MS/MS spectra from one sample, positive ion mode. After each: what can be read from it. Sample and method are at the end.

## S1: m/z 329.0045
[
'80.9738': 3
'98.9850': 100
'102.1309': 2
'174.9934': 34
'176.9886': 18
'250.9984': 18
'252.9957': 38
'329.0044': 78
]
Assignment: Tentative formulas, best first: C6H11N4O8P2+ (92% of fragment height). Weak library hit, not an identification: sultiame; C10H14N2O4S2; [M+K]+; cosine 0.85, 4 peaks. RT 393 s.

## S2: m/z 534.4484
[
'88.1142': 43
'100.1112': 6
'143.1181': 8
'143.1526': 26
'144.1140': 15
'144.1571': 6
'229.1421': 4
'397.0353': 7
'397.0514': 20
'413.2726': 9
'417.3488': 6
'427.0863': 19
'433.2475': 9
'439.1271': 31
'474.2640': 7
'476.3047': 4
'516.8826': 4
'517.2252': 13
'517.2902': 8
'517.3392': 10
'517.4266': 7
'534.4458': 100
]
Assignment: Mass differences fit NH3 to 517.4266. Small ions: 100.1112 C6H14N+. RT 396 s.

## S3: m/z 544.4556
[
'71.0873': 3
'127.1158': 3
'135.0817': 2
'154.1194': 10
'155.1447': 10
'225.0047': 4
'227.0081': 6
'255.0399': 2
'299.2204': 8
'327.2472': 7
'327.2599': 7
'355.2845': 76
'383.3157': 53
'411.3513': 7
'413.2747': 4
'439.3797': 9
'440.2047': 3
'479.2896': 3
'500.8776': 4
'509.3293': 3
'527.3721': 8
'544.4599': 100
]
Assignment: Tentative formulas, best first: C31H62NO6+ (49% of fragment height). Assuming C31H62NO6+: assigned ions: 439.3797 C27H51O4+, 383.3157 C23H43O4+, 355.2845 C21H39O4+, 299.2204 C17H31O4+. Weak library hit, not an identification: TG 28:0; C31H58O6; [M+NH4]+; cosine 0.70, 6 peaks. RT 398 s.

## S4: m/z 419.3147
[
'57.0761': 5
'59.0630': 5
'71.0880': 13
'85.1061': 12
'88.1130': 12
'89.1169': 6
'127.1497': 7 [C9H19+]
'149.0228': 80 [C8H5O3+]
'167.0334': 5 [C8H7O4+]
'197.0784': 8
'229.9628': 7
'257.0010': 10
'275.1633': 17 [C17H23O3+]
'280.9272': 5
'298.9424': 9
'340.9450': 15
'358.9521': 5
'358.9926': 7
'359.0564': 6
'384.3042': 5
'401.2926': 4
'419.3155': 100 [C26H43O4+ (precursor)]
]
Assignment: Likely formula C26H42O4 ([M+H]+, ion C26H43O4+). Class: Benzene and substituted derivatives. RT 400 s.

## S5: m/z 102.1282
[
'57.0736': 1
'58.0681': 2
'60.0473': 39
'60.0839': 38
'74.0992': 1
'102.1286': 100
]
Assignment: Tentative composition C6H16N+. RT 401 s.

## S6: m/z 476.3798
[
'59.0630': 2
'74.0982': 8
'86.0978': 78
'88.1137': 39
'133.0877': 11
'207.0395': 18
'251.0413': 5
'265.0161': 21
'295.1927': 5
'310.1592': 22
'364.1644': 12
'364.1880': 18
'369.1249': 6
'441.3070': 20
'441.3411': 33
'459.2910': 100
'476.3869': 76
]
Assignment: Mass differences fit H2O + NH3 to 441.3411. Small ions: 86.0978 C5H12N+. Commonly read as 86.0978 (leucine or isoleucine immonium), though other structures fit. RT 408 s.

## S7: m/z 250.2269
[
'59.0633': 2
'83.0619': 3 [C4H7N2+]
'84.0820': 3 [C5H10N+]
'88.1132': 2
'100.1119': 4 [C6H14N+]
'107.0613': 2
'108.0825': 2
'121.0913': 2
'123.0815': 7
'124.0873': 38 [C6H10N3+]
'125.1074': 4 [C7H13N2+]
'150.1025': 1
'165.1265': 2
'166.1347': 56 [C9H16N3+ (loss of C6H12)]
'167.1558': 5 [C10H19N2+ (loss of C5H9N)]
'204.1374': 1
'208.1441': 2
'208.1797': 58 [C12H22N3+ (loss of C3H6)]
'215.1303': 3
'233.1491': 1
'233.2089': 2
'250.2285': 100 [C15H28N3+ (precursor)]
]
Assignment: Likely formula C15H27N3 ([M+H]+, ion C15H28N3+). RT 410 s.

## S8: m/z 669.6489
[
'86.0999': 5
'118.0863': 5 [C5H12NO2+]
'118.1224': 94 [C6H16NO+]
'118.1438': 3
'264.2675': 19 [C18H34N+]
'265.2719': 5
'534.5222': 92
'535.5295': 9
'536.5238': 33
'552.5378': 28 [C35H70NO3+]
'555.3909': 2
'575.5090': 10
'575.5395': 5
'669.6487': 100 [C41H85N2O4+ (precursor)]
]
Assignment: Tentative composition C41H85N2O4+. Another ion of the same compound would help confirm this. RT 426 s.

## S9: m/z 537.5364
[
'252.2625': 1
'253.2749': 2
'254.2749': 2
'264.2741': 7
'265.2703': 19
'266.2740': 15
'267.2764': 6
'271.2885': 1
'281.2946': 8 [C18H37N2+]
'282.2777': 20 [C18H36NO+]
'282.2983': 2
'283.2811': 2
'283.3109': 1
'284.2874': 4
'299.3042': 8 [C18H39N2O+]
'310.3043': 1
'327.3518': 1
'507.5210': 1 [C33H67N2O+ (loss of CH2O)]
'519.5175': 4
'519.5408': 1
'537.5331': 100 [C34H69N2O2+ (precursor)]
]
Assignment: Likely formula C34H68N2O2 ([M+H]+, ion C34H69N2O2+). RT 427 s.
Chance of each structure for C34H68N2O2 [M+H]+: N-(1-amino-3-hydroxyoctadec-4-en-2-yl)hexadecanamide, CCCCCCCCCCCCCC=CC(O)C(CN)NC(=O)CCCCCCCCCCCCCCC (26%); N-[2-(hexadecanoylamino)ethyl]hexadecanamide, CCCCCCCCCCCCCCCC(=O)NCCNC(=O)CCCCCCCCCCCCCCC (9%); N-[1-(hexadecanoylamino)ethyl]hexadecanamide, CCCCCCCCCCCCCCCC(=O)NC(C)NC(=O)CCCCCCCCCCCCCCC (4%); none of these (61%)

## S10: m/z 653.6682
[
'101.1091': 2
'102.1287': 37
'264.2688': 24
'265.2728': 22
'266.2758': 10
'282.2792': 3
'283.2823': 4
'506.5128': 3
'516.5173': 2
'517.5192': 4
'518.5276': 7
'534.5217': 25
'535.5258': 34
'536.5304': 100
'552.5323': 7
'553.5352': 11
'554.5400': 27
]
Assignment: Small ions: 102.1287 C6H16N+. Tentative formulas, best first: C45H85N2+ (33% of fragment height). RT 427 s.

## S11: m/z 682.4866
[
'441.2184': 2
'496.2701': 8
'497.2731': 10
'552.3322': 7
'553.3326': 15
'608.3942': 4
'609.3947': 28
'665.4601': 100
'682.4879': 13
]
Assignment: Mass differences fit NH3 to 665.4601. Tentative formulas, best first: C38H68NO9+ (83% of fragment height). RT 459 s.

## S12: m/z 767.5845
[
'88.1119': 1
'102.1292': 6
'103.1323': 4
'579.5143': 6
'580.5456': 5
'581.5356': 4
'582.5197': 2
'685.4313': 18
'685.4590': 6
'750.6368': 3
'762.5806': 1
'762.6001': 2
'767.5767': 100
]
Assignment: Small ions: 102.1292 C6H16N+, 88.1119 C5H14N+. RT 459 s.

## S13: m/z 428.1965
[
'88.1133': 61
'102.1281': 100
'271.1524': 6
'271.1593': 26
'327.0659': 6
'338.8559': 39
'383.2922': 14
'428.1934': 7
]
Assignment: Small ions: 102.1281 C6H16N+, 88.1133 C5H14N+. RT 464 s.

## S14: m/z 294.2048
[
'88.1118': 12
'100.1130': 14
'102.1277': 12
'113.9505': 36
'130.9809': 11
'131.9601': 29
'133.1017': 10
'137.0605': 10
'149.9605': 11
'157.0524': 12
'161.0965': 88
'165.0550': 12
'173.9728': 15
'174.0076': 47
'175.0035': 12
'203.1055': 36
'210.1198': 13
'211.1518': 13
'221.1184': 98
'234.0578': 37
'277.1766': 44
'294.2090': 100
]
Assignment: Small ions: 133.1017 C10H13+, 102.1277 C6H16N+, 100.1130 C6H14N+, 88.1118 C5H14N+. RT 467 s.

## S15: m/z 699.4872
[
'120.9673': 1
'429.2411': 1
'447.2495': 1
'579.5353': 20 [C35H72NaO4+]
'601.5181': 26 [C37H70NaO4+ (loss of H3PO4)]
'697.2516': 1
'699.4926': 100 [C37H73NaO8P+ (precursor)]
]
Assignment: Likely formula C37H73O8P ([M+Na]+, ion C37H73NaO8P+). Class: Glycerophospholipids. RT 486 s.

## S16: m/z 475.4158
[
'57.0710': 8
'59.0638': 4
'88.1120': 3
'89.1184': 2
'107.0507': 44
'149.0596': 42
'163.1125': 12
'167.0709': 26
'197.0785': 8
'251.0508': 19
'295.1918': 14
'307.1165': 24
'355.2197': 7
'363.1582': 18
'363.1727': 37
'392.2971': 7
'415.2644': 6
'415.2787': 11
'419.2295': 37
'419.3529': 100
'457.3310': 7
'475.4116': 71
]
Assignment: Mass differences fit C4H8 to 419.3529. Small ions: 57.0710 C4H9+. Tentative formulas, best first: C28H59O3S+ (46% of fragment height). RT 489 s.

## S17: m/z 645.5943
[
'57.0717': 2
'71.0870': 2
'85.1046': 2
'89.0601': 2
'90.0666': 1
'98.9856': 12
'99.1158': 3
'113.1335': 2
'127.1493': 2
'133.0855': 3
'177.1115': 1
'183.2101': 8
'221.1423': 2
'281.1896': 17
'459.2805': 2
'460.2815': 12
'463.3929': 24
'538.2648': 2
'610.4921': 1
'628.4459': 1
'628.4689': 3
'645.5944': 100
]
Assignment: Small ions: 127.1493 C9H19+, 113.1335 C8H17+, 99.1158 C7H15+, 89.0601 C4H9O2+, 71.0870 C5H11+. RT 551 s.

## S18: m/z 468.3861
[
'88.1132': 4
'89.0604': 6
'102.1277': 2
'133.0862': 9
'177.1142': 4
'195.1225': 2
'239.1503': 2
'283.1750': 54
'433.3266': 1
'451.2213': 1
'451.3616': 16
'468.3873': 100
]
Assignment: Mass differences fit NH3 to 451.3616. Small ions: 89.0604 C4H9O2+, 88.1132 C5H14N+. RT 568 s.

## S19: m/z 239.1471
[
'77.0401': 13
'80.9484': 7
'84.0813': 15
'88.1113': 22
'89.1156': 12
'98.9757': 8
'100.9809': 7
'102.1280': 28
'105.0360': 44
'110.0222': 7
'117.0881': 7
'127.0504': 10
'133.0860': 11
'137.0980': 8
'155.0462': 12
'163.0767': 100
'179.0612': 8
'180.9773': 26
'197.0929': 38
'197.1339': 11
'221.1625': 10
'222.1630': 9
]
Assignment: Small ions: 102.1280 C6H16N+, 88.1113 C5H14N+, 84.0813 C5H10N+. RT 574 s.

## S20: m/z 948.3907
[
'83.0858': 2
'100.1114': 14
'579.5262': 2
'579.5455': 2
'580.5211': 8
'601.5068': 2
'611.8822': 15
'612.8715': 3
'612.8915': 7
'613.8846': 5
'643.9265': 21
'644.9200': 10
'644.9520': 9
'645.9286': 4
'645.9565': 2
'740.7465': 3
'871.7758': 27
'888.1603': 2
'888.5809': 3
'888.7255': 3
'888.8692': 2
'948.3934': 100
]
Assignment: Small ions: 100.1114 C6H14N+, 83.0858 C6H11+. RT 643 s.

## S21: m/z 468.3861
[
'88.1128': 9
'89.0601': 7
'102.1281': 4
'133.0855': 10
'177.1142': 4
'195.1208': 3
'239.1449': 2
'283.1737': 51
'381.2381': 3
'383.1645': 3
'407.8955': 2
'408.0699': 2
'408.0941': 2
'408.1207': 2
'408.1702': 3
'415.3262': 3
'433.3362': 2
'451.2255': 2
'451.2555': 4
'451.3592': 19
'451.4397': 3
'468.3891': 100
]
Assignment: Mass differences fit NH3 to 451.3592. Small ions: 102.1281 C6H16N+, 89.0601 C4H9O2+, 88.1128 C5H14N+. RT 665 s.

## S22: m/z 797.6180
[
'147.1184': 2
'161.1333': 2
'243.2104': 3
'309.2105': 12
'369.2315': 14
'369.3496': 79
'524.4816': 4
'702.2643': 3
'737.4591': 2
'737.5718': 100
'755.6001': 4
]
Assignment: Tentative composition C45H86N2O7P+. Another ion of the same compound would help confirm this. RT 665 s.

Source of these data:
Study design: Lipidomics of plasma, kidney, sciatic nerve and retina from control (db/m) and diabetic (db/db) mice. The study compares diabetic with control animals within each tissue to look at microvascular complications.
Sample: run type: standard; material: lipid standards
Data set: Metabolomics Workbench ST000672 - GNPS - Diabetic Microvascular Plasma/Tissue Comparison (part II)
